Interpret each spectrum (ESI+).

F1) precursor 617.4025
62.0409  38 | 67.0206  34 | 67.0549  50 C5H7+ | 93.0703  36 C7H9+ | 95.0862  111 C7H11+ | 102.1355  37 | 109.1017  66 C8H13+ | 140.9874  36 | 171.8532  34 | 173.0692  39 | 183.0629  112 C7H12NaO4+ | 191.1327  37 | 254.8698  35 | 287.2270  38 | 337.1641  73 C16H26NaO6+ | 466.8228  46 | 617.4027  999 precursor
Result: Tentative composition C34H58NaO8+. Estimated probability 0.66. RT = 14.5 min

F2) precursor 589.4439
67.0551  47 C5H7+ | 81.0707  44 C6H9+ | 99.0314  26 | 151.8520  28 | 339.2507  446 C18H36NaO4+ | 451.4519  35 C30H59O2+ | 589.4452  999 precursor
Result: Tentative composition C34H62NaO6+. RT = 14.5 min

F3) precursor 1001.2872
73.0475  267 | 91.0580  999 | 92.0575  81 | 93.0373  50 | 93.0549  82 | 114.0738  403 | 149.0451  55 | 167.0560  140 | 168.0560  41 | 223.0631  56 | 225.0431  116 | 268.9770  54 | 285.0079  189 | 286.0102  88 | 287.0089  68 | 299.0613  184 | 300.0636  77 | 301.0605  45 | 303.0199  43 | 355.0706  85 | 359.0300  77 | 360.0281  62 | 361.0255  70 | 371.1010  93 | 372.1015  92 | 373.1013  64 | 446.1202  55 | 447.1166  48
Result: Not annotated. RT = 14.7 min

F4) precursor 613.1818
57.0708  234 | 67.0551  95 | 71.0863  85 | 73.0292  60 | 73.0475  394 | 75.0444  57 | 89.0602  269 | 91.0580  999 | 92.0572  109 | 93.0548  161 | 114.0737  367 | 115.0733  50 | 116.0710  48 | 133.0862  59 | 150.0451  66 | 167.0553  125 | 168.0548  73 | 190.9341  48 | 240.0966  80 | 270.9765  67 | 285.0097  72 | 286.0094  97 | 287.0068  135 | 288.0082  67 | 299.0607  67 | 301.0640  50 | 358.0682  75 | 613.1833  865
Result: Unassigned. RT = 14.9 min

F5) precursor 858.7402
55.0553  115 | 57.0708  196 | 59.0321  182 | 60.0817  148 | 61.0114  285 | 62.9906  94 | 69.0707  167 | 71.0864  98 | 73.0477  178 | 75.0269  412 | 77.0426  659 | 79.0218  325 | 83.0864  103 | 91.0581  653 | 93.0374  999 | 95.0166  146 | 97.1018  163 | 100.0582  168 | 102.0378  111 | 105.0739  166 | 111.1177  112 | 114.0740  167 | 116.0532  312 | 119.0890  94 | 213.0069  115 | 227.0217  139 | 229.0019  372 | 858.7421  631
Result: Not annotated. RT = 15.1 min

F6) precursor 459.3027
57.0708  999 C4H9+ | 91.0550  78 C7H7+ | 95.0499  374 | 105.0706  35 | 141.0101  45 | 147.1172  41 C11H15+ | 159.0206  54 C6H8O3P+ | 176.9171  35 | 182.0391  37 | 235.0283  40 | 235.0520  817 C12H12O3P+ | 291.1150  671 C16H20O3P+ | 347.1771  493 C20H28O3P+ | 399.4918  41 | 403.2402  383 C24H36O3P+ | 459.3027  674 precursor
Result: Tentative composition C28H44O3P+. Estimated probability 0.58. RT = 15.4 min

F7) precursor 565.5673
57.0708  113 C4H9+ | 67.0550  32 | 69.0819  48 | 71.0862  38 C5H11+ | 97.0007  31 | 99.8961  34 | 215.0883  37 | 239.9245  33 | 276.7844  35 | 281.2953  169 C18H37N2+ | 282.2797  840 C18H36NO+ | 309.3264  87 C20H41N2+ | 310.3109  835 C20H40NO+ | 310.3374  29 | 522.1433  37 | 565.5671  999 precursor
Result: Likely N-[2-(hexadecanoylamino)ethyl]octadecanamide, CCCCCCCCCCCCCCCCCC(=O)NCCNC(=O)CCCCCCCCCCCCCCC or a close isomer (C36H72N2O2, [M+H]+). Estimated probability 0.71. RT = 15.4 min.
Structure candidates for C36H72N2O2 [M+H]+, most likely first: N-[2-(hexadecanoylamino)ethyl]octadecanamide, CCCCCCCCCCCCCCCCCC(=O)NCCNC(=O)CCCCCCCCCCCCCCC: 0.71; other: 0.29

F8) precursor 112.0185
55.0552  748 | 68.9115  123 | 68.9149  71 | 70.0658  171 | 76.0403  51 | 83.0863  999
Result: No confident match or formula. RT = 15.4 min

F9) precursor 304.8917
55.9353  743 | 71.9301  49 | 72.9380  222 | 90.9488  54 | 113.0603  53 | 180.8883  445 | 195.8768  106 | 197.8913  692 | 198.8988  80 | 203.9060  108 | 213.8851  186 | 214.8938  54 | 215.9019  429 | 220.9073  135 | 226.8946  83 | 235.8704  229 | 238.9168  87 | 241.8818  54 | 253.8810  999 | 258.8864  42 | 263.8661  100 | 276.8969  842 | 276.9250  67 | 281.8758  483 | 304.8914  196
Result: Likely inorganic or metal-containing ion. Estimated probability 0.80. RT = 15.7 min

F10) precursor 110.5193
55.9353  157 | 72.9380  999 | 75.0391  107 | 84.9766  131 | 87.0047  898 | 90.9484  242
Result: Likely inorganic or metal-containing ion. A better scan would help confirm this. Estimated probability 0.77. RT = 16.1 min

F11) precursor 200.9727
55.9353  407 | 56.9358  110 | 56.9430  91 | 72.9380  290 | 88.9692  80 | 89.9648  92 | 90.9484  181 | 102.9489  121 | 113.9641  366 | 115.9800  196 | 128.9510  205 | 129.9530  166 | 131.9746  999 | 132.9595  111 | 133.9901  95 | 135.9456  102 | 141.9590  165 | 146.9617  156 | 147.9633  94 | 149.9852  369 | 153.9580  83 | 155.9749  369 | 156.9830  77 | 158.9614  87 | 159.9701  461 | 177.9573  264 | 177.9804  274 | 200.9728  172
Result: Likely inorganic or metal-containing ion. Estimated probability 0.80. RT = 16.4 min

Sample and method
MS platform: Q Exactive
Preparation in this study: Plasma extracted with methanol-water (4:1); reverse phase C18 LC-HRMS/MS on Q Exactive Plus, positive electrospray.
Sample metadata: method: C18 positive, Q Exactive Plus; run type: pooled QC
Data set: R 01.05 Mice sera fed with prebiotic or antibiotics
Keywords: C57Bl/6, Mice, plasma
MassIVE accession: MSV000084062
